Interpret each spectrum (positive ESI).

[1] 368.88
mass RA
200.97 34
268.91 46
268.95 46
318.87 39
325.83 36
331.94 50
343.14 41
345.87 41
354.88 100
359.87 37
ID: Likely inorganic or metal-containing ion. (p = 0.65). Retention time: 10.9 min.

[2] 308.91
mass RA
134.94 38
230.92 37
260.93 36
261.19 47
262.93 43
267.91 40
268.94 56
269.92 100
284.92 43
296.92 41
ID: Likely inorganic or metal-containing ion. (p = 0.65). Retention time: 11.4 min.

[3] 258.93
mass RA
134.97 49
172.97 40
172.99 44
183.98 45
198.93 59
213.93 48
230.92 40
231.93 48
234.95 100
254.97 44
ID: Likely inorganic or metal-containing ion. (p = 0.65). Retention time: 9.6 min.

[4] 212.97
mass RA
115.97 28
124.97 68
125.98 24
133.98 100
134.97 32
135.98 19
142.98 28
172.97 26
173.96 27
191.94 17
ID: Likely inorganic or metal-containing ion. (p = 0.65). Retention time: 11.1 min.

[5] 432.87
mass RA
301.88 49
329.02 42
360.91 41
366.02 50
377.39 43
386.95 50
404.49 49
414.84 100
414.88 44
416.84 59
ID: Likely inorganic or metal-containing ion. (p = 0.65). Retention time: 10.2 min.

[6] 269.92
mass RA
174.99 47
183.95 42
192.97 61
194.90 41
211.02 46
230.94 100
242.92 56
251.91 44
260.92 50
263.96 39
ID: Likely inorganic or metal-containing ion. (p = 0.65). Retention time: 12.7 min.

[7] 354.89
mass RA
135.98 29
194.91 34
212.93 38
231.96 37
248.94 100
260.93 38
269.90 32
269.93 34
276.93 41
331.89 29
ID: Likely inorganic or metal-containing ion. (p = 0.65). Retention time: 12.8 min.

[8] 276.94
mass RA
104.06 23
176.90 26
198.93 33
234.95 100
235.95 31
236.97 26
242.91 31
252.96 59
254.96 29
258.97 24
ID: Likely inorganic or metal-containing ion. (p = 0.65). Retention time: 10.1 min.

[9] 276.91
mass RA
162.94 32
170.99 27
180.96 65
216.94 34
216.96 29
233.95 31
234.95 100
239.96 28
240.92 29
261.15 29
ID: Likely inorganic or metal-containing ion. (p = 0.65). Retention time: 9.5 min.

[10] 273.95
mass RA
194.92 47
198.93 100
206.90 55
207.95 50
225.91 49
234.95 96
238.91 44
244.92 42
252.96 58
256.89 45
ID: Likely inorganic or metal-containing ion. (p = 0.65). Retention time: 9.8 min.

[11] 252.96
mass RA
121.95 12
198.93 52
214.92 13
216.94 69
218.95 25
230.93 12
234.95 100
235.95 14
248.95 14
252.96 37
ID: Likely inorganic or metal-containing ion. (p = 0.65). Retention time: 11.0 min.

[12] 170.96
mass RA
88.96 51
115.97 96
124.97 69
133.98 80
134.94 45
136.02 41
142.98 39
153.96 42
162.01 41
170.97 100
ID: Likely inorganic or metal-containing ion. (p = 0.65). Retention time: 11.8 min.

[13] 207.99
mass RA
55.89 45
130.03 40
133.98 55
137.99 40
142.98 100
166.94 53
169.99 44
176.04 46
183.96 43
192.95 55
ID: Likely inorganic or metal-containing ion. (p = 0.65). Retention time: 11.1 min.

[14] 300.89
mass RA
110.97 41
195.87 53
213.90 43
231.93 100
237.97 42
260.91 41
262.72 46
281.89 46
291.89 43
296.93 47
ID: Likely inorganic or metal-containing ion. (p = 0.65). Retention time: 9.3 min.

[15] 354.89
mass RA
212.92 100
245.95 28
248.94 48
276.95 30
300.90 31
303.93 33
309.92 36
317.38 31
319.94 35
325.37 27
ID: Likely inorganic or metal-containing ion. (p = 0.65). Retention time: 11.4 min.

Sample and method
Sample origin: Mus musculus
MS platform: maXis
Sample: material: serum
Dataset: Autism MIA mouse model 20140808
